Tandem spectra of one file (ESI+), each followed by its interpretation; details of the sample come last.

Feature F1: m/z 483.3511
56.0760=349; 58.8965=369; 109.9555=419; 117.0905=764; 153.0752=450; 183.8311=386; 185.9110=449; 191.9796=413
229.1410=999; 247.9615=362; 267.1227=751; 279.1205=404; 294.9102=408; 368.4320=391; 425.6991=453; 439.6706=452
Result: The ion is C24H51O9+. This scan alone may not settle the call. Eluted at 7.1 min.

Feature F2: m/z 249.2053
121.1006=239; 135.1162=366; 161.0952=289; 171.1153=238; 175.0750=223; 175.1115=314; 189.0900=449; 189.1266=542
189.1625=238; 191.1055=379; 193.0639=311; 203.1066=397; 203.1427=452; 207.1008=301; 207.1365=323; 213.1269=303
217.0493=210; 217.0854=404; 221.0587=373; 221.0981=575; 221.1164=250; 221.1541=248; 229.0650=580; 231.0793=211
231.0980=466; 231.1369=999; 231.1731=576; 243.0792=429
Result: Best ion formula, uncertain: C13H29O4+. The call may need more than this one scan. Eluted at 7.3 min.

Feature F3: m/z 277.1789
97.0644=28 C6H9O+; 109.0644=72 C7H9O+; 111.0800=24 C7H11O+; 121.0645=22 C8H9O+; 121.1008=49 C9H13+; 123.0800=169 C8H11O+; 139.1114=27 C9H15O+; 149.0958=26 C10H13O+
167.1062=45 C10H15O2+; 173.1320=29 C13H17+; 213.1633=130 C16H21+; 231.1737=531 C16H23O+; 232.1772=42; 259.1685=40 C17H23O2+; 277.1788=999 C17H25O3+ (precursor)
Result: Tentatively 13-Keto-8(14)-Podocarpen-18-oic acid, CC1(C(=O)O)CCCC2(C)C3CCC(=O)C=C3CCC12 (C17H24O3, [M+H]+). Confidence 0.60. Eluted at 6.9 min.
Possible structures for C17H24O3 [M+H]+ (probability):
  13-Keto-8(14)-Podocarpen-18-oic acid, CC1(C(=O)O)CCCC2(C)C3CCC(=O)C=C3CCC12 (0.60)
  CC1(C(=O)O)CCC2C(CCC3=CC(=O)CCC32C)C1 (0.04)
  CC(C)=C1CC(C)(C(=O)O)C23CCCC12CC(=O)CC3 (0.03)
  none of these (0.33)

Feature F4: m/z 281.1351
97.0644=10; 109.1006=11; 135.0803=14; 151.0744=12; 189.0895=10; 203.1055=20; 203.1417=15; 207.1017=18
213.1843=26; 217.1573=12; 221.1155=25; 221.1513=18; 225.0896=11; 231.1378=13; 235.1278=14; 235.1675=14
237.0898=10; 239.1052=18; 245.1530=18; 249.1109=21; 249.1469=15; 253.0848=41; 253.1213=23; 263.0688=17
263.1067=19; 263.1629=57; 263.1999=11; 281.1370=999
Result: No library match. No formula scored well. Small ions: 109.1006 C8H13+, 97.0644 C6H9O+. Eluted at 6.9 min.

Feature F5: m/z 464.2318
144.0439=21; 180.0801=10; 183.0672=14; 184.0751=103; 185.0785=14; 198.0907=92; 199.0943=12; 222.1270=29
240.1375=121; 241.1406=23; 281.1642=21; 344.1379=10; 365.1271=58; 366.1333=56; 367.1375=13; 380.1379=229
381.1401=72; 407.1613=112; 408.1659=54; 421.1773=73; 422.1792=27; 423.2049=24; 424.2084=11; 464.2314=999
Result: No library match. Ranked ion formulas (unconfirmed): C30H30N3O2+ (68% of fragment height). Eluted at 7.2 min.

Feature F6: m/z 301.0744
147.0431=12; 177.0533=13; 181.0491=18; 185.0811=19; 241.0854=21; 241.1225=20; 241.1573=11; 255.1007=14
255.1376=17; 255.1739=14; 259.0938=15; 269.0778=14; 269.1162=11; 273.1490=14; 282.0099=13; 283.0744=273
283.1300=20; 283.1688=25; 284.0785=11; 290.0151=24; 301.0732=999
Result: Reads as calcium adduct ion (CaC12H20NO3Cl+). Confidence 0.58. Eluted at 7.4 min.

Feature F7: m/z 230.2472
62.0596=6 C2H8NO+; 212.2367=22 C14H30N+; 230.2471=999 C14H32NO+ (precursor)
Result: C14H32NO+; most likely C14H31NO as [M+H]+. No structure assigned. This scan alone may not settle the call. Confidence 0.82. Eluted at 7.4 min.
Possible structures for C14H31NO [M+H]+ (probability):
  14-aminotetradecan-1-ol, NCCCCCCCCCCCCCCO (0.12)
  12-(dimethylamino)dodecan-6-ol, CCCCCC(O)CCCCCCN(C)C (0.06)
  none of these (0.82)

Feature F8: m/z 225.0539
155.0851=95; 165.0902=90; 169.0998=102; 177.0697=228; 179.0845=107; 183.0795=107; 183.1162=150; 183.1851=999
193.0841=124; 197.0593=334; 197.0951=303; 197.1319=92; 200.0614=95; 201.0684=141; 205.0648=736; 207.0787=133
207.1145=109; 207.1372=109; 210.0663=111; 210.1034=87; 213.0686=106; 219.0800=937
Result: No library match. No formula scored well. Mass differences fit CO to 197.0593. Eluted at 6.9 min.

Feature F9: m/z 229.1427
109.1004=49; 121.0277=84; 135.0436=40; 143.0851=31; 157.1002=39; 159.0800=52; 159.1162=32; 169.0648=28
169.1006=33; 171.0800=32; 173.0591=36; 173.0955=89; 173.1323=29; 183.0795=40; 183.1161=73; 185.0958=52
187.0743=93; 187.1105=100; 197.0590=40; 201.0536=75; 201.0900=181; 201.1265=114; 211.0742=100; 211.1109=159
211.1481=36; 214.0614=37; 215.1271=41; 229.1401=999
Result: The ion is C12H21O4+. This scan alone may not settle the call. Eluted at 6.9 min.

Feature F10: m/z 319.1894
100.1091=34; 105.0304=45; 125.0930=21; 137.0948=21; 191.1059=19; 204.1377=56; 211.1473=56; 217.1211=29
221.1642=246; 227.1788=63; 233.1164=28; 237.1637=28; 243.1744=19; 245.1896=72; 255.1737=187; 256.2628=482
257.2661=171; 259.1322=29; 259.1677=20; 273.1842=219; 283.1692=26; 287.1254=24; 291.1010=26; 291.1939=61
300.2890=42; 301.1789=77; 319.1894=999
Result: C19H27O4+; most likely C19H26O4 as [M+H]+. No structure assigned. Eluted at 7.4 min.

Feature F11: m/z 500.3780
59.0495=556 C3H7O+; 115.0750=73 C6H11O2+; 117.0906=999 C6H13O2+; 175.1325=282 C9H19O3+; 233.1745=86 C12H25O4+
Result: Likely PPG (8), CC(O)COC(C)COC(C)COC(C)COC(C)COC(C)COC(C)COC(C)CO (C24H50O9, [M+NH4]+). Confidence 0.72. Eluted at 7.1 min.
Possible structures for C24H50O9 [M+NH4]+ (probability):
  PPG (8), CC(O)COC(C)COC(C)COC(C)COC(C)COC(C)COC(C)COC(C)CO (0.72)
  CC(O)COC(C)COC(C)COC(C)COCC(C)OCC(C)OCC(C)OCC(C)O (0.06)
  none of these (0.22)

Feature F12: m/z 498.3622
57.0339=47 C3H5O+; 59.0495=283 C3H7O+; 97.0644=114 C6H9O+; 115.0749=999 C6H11O2+; 117.0905=448 C6H13O2+; 175.1329=140 C9H19O3+; 233.1740=50 C12H25O4+; 479.9949=65
Result: C24H52NO9+; most likely C24H48O9 as [M+NH4]+. No structure assigned. Class: Organooxygen compounds. Confidence 0.85. Eluted at 7.4 min.

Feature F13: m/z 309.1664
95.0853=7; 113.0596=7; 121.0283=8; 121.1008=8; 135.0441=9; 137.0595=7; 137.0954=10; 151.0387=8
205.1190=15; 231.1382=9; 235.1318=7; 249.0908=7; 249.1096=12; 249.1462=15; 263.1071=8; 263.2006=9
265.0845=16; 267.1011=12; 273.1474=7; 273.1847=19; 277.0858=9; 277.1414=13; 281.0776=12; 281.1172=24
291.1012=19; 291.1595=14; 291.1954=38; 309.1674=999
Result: Best ion formula, uncertain: C15H26NaO5+. This scan alone may not settle the call. Eluted at 7.2 min.

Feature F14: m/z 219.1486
83.0851=8 C6H11+; 94.0647=142 C6H8N+; 100.1116=19 C6H14N+; 137.0705=157 C7H9N2O+; 159.0799=7 C11H11O+; 159.1163=9 C12H15+; 173.1320=8; 191.1061=9
201.0905=9; 201.1269=11; 219.1490=999 C13H19N2O+ (precursor)
Result: Likely 1-cyclohexyl-3-phenylurea, O=C(Nc1ccccc1)NC1CCCCC1 (C13H18N2O, [M+H]+). Confidence 0.76. Eluted at 7.3 min.
Possible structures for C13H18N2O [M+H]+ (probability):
  1-cyclohexyl-3-phenylurea, O=C(Nc1ccccc1)NC1CCCCC1 (0.76)
  none of these (0.24)

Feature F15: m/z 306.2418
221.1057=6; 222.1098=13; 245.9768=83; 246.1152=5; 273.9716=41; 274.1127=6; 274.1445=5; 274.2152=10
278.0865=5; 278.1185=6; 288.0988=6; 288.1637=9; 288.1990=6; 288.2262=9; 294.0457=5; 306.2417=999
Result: Best ion formula, uncertain: C19H32NO2+. Eluted at 6.8 min.

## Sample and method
Source given for the study: environmental samples
Mass spectrometer: LTQ Orbitrap Elite
Method: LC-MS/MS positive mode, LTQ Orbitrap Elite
Material: aerosol
Latitude and longitude as deposited: 32.58 N, 117.13 W
Site: Imperial Beach
Setting: coastal air
Title: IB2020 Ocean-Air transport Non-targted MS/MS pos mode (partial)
